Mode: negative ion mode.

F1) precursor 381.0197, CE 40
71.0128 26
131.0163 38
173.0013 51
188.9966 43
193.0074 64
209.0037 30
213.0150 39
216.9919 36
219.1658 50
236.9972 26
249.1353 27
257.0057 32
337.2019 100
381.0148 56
Unassigned. The spectrum may be mixed. Retention 334 s.

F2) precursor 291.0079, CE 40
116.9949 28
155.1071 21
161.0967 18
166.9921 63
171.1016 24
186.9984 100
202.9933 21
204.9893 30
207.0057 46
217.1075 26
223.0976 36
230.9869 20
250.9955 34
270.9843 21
Unassigned. The spectrum may be mixed. Retention 335 s.

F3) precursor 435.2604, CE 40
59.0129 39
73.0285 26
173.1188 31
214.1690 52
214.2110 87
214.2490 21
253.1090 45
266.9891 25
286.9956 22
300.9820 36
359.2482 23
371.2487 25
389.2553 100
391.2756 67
No confident match or formula. The spectrum may be mixed. Retention 335 s.

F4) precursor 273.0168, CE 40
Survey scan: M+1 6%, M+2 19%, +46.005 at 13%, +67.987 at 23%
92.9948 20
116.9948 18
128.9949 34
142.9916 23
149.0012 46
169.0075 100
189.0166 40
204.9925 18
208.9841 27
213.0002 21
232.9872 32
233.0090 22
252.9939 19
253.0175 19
Best ion formula, uncertain: C11H10ClO6-. Another ion of the same compound would help confirm this. Retention 335 s.

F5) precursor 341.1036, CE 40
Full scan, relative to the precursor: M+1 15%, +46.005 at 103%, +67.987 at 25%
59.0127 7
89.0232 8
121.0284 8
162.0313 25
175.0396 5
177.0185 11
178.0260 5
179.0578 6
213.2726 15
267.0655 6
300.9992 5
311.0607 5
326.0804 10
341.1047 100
Not annotated. Retention 335 s.

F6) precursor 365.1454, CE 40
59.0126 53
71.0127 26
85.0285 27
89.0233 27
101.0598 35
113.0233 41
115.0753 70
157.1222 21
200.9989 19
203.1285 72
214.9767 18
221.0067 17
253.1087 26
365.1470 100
Best ion formula, uncertain: C15H25O10-. The spectrum may be mixed. Retention 335 s.
Fragment ions: 59.0126 C2H3O2-; 71.0127 C3H3O2-; 85.0285 C4H5O2-; 89.0233 C3H5O3-; 101.0598 C5H9O2-; 113.0233 C5H5O3-; 115.0753 C6H11O2-; 157.1222 C9H17O2-; 365.1470 C15H25O10- precursor

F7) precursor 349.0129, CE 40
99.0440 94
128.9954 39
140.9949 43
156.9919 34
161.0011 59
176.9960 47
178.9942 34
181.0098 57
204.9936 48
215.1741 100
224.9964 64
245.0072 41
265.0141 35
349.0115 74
Not annotated. The spectrum may be mixed. Retention 336 s.

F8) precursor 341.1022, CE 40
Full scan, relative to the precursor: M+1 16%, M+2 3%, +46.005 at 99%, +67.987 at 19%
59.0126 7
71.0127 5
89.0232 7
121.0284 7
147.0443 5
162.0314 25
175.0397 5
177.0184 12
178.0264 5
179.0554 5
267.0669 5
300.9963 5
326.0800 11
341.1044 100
Unknown. Retention 336 s.

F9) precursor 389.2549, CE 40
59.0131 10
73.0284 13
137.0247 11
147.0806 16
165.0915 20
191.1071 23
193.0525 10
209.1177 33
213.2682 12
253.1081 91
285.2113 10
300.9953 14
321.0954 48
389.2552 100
Not annotated. The spectrum may be mixed. Retention 336 s.

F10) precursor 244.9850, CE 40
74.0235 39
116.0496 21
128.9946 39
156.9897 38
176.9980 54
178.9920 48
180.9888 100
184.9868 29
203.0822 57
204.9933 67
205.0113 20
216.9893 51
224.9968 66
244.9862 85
Precursor loses CO to 216.9893. The spectrum may be mixed. Retention 336 s.

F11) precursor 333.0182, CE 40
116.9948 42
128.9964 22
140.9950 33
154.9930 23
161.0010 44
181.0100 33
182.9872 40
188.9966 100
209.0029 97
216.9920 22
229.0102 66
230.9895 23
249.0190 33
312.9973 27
Probably not a sample metabolite as such: cobalt adduct ion, CoC7H18N2O7S-. The spectrum may be mixed. Retention 336 s.

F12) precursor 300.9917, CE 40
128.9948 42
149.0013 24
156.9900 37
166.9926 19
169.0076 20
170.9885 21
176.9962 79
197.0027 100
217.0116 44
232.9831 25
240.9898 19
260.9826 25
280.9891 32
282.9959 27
Reads as metal adduct ion. The spectrum may be mixed. Retention 337 s.

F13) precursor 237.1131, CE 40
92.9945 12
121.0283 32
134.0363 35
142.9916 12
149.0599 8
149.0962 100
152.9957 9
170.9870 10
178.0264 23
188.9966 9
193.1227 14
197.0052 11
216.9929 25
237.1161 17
Best ion formula, uncertain: C13H17O4-. The spectrum may be mixed. Retention 337 s.
Fragment ions: 121.0283 C7H5O2-; 134.0363 C8H6O2-•; 149.0599 C9H9O2- loss of C4H8O2; 149.0962 C10H13O- loss of C3H4O3; 193.1227 C12H17O2- loss of CO2

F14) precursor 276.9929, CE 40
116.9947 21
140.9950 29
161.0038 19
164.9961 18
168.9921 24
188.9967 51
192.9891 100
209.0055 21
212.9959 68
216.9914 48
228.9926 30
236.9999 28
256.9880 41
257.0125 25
Best ion formula, uncertain: C11H5F4O2S-. The spectrum may be mixed. Retention 337 s.
Fragment ions: 116.9947 C5F3-; 164.9961 C6HF4O-; 256.9880 C11H4F3O2S- loss of HF

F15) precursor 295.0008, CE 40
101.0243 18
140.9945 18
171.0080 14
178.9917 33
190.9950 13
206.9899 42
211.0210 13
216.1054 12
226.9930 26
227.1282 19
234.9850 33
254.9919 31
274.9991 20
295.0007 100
Unassigned. The spectrum may be mixed. Retention 337 s.

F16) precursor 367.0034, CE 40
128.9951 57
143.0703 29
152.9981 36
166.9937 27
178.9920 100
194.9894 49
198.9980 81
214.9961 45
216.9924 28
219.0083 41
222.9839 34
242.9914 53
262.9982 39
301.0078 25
No confident match or formula. The spectrum may be mixed. Retention 338 s.

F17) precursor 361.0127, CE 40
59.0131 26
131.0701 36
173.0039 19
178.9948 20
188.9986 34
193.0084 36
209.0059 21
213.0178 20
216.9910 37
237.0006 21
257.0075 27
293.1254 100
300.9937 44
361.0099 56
No confident match or formula. The spectrum may be mixed. Retention 338 s.

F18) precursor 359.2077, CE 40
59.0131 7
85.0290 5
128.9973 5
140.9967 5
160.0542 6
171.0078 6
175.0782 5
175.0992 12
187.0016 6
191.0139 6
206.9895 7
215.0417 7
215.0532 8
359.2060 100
No annotation. The spectrum may be mixed. Retention 338 s.

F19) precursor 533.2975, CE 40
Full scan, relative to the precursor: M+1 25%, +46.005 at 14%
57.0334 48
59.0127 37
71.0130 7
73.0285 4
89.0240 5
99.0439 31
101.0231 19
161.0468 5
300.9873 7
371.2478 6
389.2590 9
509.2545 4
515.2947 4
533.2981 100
Not annotated. Retention 338 s.

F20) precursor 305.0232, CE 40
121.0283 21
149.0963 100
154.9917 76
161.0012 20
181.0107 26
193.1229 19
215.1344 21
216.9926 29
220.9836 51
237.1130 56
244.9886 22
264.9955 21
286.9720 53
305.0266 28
Not annotated. The spectrum may be mixed. Retention 338 s.

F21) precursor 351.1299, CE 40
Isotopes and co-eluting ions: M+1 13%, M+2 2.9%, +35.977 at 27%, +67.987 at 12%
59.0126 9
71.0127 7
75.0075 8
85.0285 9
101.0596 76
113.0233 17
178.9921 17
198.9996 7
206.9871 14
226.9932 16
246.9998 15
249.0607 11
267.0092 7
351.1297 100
No annotation. Retention 339 s.

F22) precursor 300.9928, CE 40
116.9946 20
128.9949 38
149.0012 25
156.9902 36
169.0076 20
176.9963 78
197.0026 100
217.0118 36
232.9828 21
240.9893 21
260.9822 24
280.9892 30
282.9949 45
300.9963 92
Reads as metal adduct ion. The spectrum may be mixed. Retention 339 s.

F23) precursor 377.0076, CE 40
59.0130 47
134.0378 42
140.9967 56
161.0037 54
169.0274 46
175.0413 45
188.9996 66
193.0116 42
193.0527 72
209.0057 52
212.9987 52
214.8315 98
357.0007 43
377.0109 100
No annotation. The spectrum may be mixed. Retention 339 s.

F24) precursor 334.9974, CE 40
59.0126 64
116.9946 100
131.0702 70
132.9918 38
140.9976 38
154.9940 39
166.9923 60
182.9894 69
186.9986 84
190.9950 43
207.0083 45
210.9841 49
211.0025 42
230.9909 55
The ion at 166.9923 would be the monomer if this is a proton-bound dimer. The spectrum may be mixed. Retention 339 s.

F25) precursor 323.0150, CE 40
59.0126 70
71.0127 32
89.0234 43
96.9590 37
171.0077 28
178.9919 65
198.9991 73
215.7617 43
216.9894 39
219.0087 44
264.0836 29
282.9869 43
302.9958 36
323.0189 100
Unknown. The spectrum may be mixed. Retention 339 s.

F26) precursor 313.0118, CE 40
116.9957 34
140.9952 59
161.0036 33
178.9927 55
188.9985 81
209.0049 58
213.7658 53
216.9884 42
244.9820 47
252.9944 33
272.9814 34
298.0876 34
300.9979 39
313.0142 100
Reads as metal adduct ion. The spectrum may be mixed. Retention 339 s.

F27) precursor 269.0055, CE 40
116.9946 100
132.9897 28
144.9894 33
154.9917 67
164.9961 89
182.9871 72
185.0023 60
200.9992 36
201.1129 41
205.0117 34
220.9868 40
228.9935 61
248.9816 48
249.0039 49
Best ion formula, uncertain: C7H4F7O3-. A better scan would help confirm this. The spectrum may be mixed. Retention 340 s.
Fragment ions: 116.9946 C5F3-; 132.9897 C5F3O-; 182.9871 C3HF6O2- loss of C4H3FO

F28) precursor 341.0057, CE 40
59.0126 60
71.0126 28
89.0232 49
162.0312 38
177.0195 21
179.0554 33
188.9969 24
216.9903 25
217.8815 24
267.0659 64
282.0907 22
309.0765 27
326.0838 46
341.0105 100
No annotation. The spectrum may be mixed. Retention 340 s.

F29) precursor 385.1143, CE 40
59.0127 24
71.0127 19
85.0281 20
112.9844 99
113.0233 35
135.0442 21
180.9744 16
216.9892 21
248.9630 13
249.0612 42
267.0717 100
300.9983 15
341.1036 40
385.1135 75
Unknown. The spectrum may be mixed. Retention 340 s.

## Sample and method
Organism or sample type: Triticum aestivum
Instrument: Thermo Q Exactive HF-X Orbitrap
Preparation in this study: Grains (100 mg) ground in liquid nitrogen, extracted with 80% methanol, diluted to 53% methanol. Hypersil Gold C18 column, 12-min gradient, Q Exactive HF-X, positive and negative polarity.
Material: grain
Extract: 80% methanol
Method: negative polarity, C18
Strain: Zhengmai 7698
Sample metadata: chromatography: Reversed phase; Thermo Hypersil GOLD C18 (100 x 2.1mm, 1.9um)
Project: Comparative untargeted metabolomics analysis the wheat grains in cultivars zhengmai 7698 and zhoumai 22
